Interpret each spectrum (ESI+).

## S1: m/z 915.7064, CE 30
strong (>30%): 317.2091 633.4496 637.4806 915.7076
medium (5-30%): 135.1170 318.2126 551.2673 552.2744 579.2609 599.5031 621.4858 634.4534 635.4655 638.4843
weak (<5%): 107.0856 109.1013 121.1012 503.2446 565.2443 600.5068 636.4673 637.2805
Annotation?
Best ion formula, uncertain: C57H96NaO7+. Elutes at 7.3 min.
Assigned peaks: 107.0856 C8H11+ | 109.1013 C8H13+ | 121.1012 C9H13+ | 135.1170 C10H15+ | 317.2091 C18H30NaO3+ | 621.4858 C39H66NaO4+ | 633.4496 C39H62NaO5+ | 635.4655 C39H64NaO5+ | 637.4806 C39H66NaO5+ | 915.7076 C57H96NaO7+ precursor

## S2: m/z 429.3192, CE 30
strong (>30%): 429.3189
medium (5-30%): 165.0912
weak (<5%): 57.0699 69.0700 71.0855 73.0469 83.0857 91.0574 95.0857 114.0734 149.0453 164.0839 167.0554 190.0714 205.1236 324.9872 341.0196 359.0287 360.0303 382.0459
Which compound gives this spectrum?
Ion formula C22H46NaO6+; adduct and structure open. This ion alone may not settle the call. Elutes at 7.4 min.

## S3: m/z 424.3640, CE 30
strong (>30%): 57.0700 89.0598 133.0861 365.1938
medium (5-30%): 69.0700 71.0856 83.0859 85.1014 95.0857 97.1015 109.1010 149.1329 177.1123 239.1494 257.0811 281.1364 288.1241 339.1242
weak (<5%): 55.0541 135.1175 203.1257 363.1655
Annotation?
[M+NH4]+ of C22H46O6; a weak lead is Laureth-5, CCCCCCCCCCCCOCCOCCOCCOCCOCCO or something close to it. Likely class: Organooxygen compounds. Elutes at 7.4 min.
Candidates for C22H46O6 [M+NH4]+, with the chance of each: 64% Laureth-5, CCCCCCCCCCCCOCCOCCOCCOCCOCCO | 7% CCCCCC(C)CCCCCOCCOCCOCCOCCOCCO | 6% CCCCCCCCC(C)CCOCCOCCOCCOCCOCCO | 3% CCCCCCC(C)CCCCOCCOCCOCCOCCOCCO | 20% something else
Assigned peaks: 55.0541 C4H7+ | 57.0700 C4H9+ | 69.0700 C5H9+ | 71.0856 C5H11+ | 83.0859 C6H11+ | 85.1014 C6H13+ | 95.0857 C7H11+ | 97.1015 C7H13+ | 109.1010 C8H13+ | 135.1175 C10H15+ | 149.1329 C11H17+ | 239.1494 C10H23O6+

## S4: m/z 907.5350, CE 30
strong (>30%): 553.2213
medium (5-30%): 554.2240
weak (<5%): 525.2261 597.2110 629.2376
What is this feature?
Best ion formula, uncertain: C55H72N4NaO6+. Elutes at 7.4 min.
Candidates for C55H72N4O6 [M+Na]+, with the chance of each: 13% Pheophytin-b, C=Cc1c(C)c2cc3nc(c4c5[nH]c(cc6nc(cc1[nH]2)C(C=O)=C6CC)c(C)c5C(=O)C4C(=O)OC)C(CCC(=O)OCC=C(C)CCCC(C)CCCC(C)CCCC(C)C)C3C | 87% something else
Assigned peaks: 553.2213 C33H30N4NaO3+ | 629.2376 C35H34N4NaO6+

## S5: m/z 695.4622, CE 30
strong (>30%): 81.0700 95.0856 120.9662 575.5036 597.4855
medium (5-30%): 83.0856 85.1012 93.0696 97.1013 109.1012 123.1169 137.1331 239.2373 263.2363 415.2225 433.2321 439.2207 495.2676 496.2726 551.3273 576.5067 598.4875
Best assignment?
Ion formula C37H69NaO8P+; adduct and structure open. Elutes at 7.4 min.

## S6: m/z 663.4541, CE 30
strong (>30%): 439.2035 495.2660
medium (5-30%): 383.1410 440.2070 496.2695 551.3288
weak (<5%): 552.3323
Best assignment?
[M+H]+ of C42H63O4P, probably Tris(2,4-di-tert-butylphenyl)phosphate, CC(C)(C)c1ccc(OP(=O)(Oc2ccc(C(C)(C)C)cc2C(C)(C)C)Oc2ccc(C(C)(C)C)cc2C(C)(C)C)c(C(C)(C)C)c1. Likely class: Organic phosphoric acids and derivatives. Elutes at 7.4 min.
Candidates for C42H63O4P [M+H]+, with the chance of each: 83% Tris(2,4-di-tert-butylphenyl)phosphate, CC(C)(C)c1ccc(OP(=O)(Oc2ccc(C(C)(C)C)cc2C(C)(C)C)Oc2ccc(C(C)(C)C)cc2C(C)(C)C)c(C(C)(C)C)c1 | 17% something else
Assigned peaks: 383.1410 C22H24O4P+ | 439.2035 C26H32O4P+ | 495.2660 C30H40O4P+ | 551.3288 C34H48O4P+

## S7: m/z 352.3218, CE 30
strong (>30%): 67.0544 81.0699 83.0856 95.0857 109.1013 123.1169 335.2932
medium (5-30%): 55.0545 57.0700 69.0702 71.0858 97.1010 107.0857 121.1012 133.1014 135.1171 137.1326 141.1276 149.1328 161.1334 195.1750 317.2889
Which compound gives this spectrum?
Tentatively the lipid FA 22:3 (C22H38O2, [M+NH4]+). Elutes at 7.4 min.
Assigned peaks: 55.0545 C4H7+ | 57.0700 C4H9+ | 67.0544 C5H7+ | 69.0702 C5H9+ | 71.0858 C5H11+ | 81.0699 C6H9+ | 83.0856 C6H11+ | 95.0857 C7H11+ | 97.1010 C7H13+ | 107.0857 C8H11+ | 109.1013 C8H13+ | 121.1012 C9H13+ | 123.1169 C9H15+ | 133.1014 C10H13+ | 135.1171 C10H15+ | 137.1326 C10H17+ | 141.1276 C9H17O+ | 149.1328 C11H17+ | 161.1334 C12H17+ | 195.1750 C13H23O+

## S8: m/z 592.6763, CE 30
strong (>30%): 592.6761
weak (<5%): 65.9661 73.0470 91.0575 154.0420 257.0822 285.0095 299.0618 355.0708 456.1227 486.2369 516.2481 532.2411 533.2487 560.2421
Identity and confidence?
Reads as siloxane background ion. This scan alone may not settle the call. Elutes at 7.4 min.

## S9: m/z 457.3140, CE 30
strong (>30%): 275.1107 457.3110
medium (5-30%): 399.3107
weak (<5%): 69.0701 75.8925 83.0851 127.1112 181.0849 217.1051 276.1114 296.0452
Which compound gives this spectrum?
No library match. Ranked ion formulas (unconfirmed): C23H46NaO7+, score 0.44. Elutes at 7.4 min.

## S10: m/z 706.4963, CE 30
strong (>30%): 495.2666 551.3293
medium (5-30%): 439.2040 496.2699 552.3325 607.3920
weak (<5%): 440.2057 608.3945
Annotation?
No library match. Ranked ion formulas (unconfirmed): C44H69NO4P+, score 0.30. Elutes at 7.4 min.

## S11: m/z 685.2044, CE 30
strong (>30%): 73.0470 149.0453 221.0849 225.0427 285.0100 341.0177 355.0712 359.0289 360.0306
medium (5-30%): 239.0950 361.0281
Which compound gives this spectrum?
Reads as siloxane background ion. The spectrum may be mixed. Elutes at 7.4 min.

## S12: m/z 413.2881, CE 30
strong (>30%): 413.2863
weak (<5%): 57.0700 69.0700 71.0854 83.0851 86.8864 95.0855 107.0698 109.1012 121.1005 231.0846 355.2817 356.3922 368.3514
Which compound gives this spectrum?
Ion C21H42NaO6+, likely [M+Na]+ of C21H42O6; structure open. Elutes at 7.4 min.
Candidates for C21H42O6 [M+Na]+, with the chance of each: 36% 2-[2-[2-(2-tridecoxyethoxy)ethoxy]ethoxy]acetic acid, CCCCCCCCCCCCCOCCOCCOCCOCC(=O)O | 64% something else
Assigned peaks: 57.0700 C4H9+ | 69.0700 C5H9+ | 71.0854 C5H11+ | 83.0851 C6H11+ | 95.0855 C7H11+ | 107.0698 C4H11O3+ | 109.1012 C8H13+ | 121.1005 C9H13+ | 231.0846 C8H16NaO6+ | 355.2817 C19H40NaO4+ (loss of C2H2O2) | 413.2863 C21H42NaO6+ precursor

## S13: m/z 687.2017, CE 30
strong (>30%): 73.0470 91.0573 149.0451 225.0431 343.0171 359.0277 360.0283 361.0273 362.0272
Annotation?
Reads as siloxane background ion. The spectrum may be mixed. Elutes at 7.4 min.

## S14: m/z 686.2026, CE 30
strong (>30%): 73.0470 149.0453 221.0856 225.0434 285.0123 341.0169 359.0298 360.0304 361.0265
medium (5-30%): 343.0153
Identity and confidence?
Reads as siloxane background ion. The spectrum may be mixed. Elutes at 7.4 min.

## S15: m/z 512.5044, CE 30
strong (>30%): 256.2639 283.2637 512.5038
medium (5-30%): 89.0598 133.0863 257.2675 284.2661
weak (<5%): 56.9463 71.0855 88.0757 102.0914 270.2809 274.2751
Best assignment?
Ion formula C32H66NO3+; adduct and structure open. This scan alone may not settle the call. Elutes at 7.4 min.
Assigned peaks: 256.2639 C16H34NO+ | 274.2751 C16H36NO2+ | 283.2637 C18H35O2+ | 512.5038 C32H66NO3+ precursor

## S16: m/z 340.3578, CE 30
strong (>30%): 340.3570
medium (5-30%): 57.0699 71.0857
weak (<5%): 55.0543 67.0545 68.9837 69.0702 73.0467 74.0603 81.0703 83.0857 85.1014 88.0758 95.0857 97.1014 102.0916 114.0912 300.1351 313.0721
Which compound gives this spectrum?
Ion C22H46NO+, likely [M+H]+ of C22H45NO; structure open. The spectrum may be mixed. Elutes at 7.4 min.
Candidates for C22H45NO [M+H]+, with the chance of each: 34% Docosanamide, CCCCCCCCCCCCCCCCCCCCCC(N)=O | 66% something else
Assigned peaks: 55.0543 C4H7+ | 57.0699 C4H9+ | 67.0545 C5H7+ | 69.0702 C5H9+ | 71.0857 C5H11+ | 74.0603 C3H8NO+ | 81.0703 C6H9+ | 83.0857 C6H11+ | 85.1014 C6H13+ | 88.0758 C4H10NO+ | 95.0857 C7H11+ | 97.1014 C7H13+ | 102.0916 C5H12NO+ | 114.0912 C6H12NO+ | 340.3570 C22H46NO+ precursor

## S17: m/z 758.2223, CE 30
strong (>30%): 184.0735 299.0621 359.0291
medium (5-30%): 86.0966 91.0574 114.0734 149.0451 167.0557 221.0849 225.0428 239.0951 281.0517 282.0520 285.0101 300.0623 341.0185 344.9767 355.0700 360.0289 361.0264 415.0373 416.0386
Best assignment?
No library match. No formula scored well. By mass alone: 149.0451 C5H9O5+, 86.0966 C5H12N+. Elutes at 7.4 min.

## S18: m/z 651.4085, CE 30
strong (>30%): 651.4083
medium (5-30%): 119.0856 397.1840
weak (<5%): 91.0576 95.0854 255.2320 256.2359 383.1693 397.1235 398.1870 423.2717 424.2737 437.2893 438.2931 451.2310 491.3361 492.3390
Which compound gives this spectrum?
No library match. No formula scored well. By mass alone: 119.0856 C9H11+, 95.0854 C7H11+. Elutes at 7.5 min.

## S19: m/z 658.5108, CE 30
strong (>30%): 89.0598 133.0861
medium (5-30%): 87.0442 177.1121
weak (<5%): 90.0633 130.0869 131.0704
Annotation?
Ion C33H72NO11+, likely [M+NH4]+ of C33H68O11; structure open. Likely class: Organooxygen compounds. Elutes at 7.5 min.
Candidates for C33H68O11 [M+NH4]+, with the chance of each: 23% C13-Alcohol-10-ethoxylate, CCCCCCCCCCCCCOCCOCCOCCOCCOCCOCCOCCOCCOCCOCCO | 20% CCCCCCCCCCCC(C)OCCOCCOCCOCCOCCOCCOCCOCCOCCOCCO | 5% CC(C)CCCCCCCCCCOCCOCCOCCOCCOCCOCCOCCOCCOCCOCCO | 52% something else
Assigned peaks: 87.0442 C4H7O2+ | 89.0598 C4H9O2+ | 133.0861 C6H13O3+ | 177.1121 C8H17O4+

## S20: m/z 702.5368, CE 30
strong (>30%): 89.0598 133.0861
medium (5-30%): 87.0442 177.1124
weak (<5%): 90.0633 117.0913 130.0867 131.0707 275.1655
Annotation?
Best ion formula, uncertain: C35H76NO12+. Elutes at 7.5 min.
Candidates for C35H72O12 [M+NH4]+, with the chance of each: 41% CCCCCCCCCCCCCOCCOCCOCCOCCOCCOCCOCCOCCOCCOCCOCCO | 59% something else
Assigned peaks: 87.0442 C4H7O2+ | 89.0598 C4H9O2+ | 133.0861 C6H13O3+ | 177.1124 C8H17O4+

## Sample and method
Mass spectrometer: Thermo Orbitrap Exploris 120
Run details: material: sterilized milk culture; method: positive ion mode; strain: isolate CR2; group: thermophile; treatment: thermophilic isolate inoculated, 55 C for 48 hours; chromatography: Reversed phase; ACQUITY UPLC HSS T3 (150 x 2.1mm,1.8um)
Title: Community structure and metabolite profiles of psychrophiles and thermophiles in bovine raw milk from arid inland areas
